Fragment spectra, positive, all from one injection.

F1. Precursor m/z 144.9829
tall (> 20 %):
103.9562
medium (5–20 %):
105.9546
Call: Best ion formula, uncertain: C5H2N2NaS+. A better scan would help confirm this. Much of the strong signal is not assigned to this ion. Retention time: 846 s. Collision energy 20.

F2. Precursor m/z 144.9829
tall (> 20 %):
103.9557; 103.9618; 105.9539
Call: Best ion formula, uncertain: C5H2N2NaS+. A better scan would help confirm this. Much of the strong signal is not assigned to this ion. Retention time: 847 s. Collision energy 20.

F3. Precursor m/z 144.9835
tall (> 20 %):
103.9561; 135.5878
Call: Best ion formula, uncertain: C5H2N2NaS+. A better scan would help confirm this. Much of the strong signal is not assigned to this ion. Retention time: 847 s. Collision energy 20.

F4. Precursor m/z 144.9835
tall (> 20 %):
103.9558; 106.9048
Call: Best ion formula, uncertain: C5H2N2NaS+. A better scan would help confirm this. Much of the strong signal is not assigned to this ion. Retention time: 847 s. Collision energy 20.

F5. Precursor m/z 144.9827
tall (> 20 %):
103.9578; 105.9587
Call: Best ion formula, uncertain: C5H2N2NaS+. A better scan would help confirm this. Much of the strong signal is not assigned to this ion. Retention time: 848 s. Collision energy 20.

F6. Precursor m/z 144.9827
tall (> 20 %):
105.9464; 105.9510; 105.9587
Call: Likely inorganic or metal-containing ion. Retention time: 848 s. Collision energy 20.

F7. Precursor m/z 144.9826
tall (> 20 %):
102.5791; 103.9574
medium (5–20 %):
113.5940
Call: Best ion formula, uncertain: C5H2N2NaS+. A better scan would help confirm this. Much of the strong signal is not assigned to this ion. Retention time: 849 s. Collision energy 20.

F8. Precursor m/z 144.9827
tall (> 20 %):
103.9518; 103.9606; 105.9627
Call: Best ion formula, uncertain: C5H2N2NaS+. A better scan would help confirm this. Much of the strong signal is not assigned to this ion. Retention time: 849 s. Collision energy 20.

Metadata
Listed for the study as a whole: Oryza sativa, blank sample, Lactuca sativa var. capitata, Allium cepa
Acquired on: Waters Xevo G2 Q-Tof
Run details: tissue: seed; organism: Sesamum indicum
Data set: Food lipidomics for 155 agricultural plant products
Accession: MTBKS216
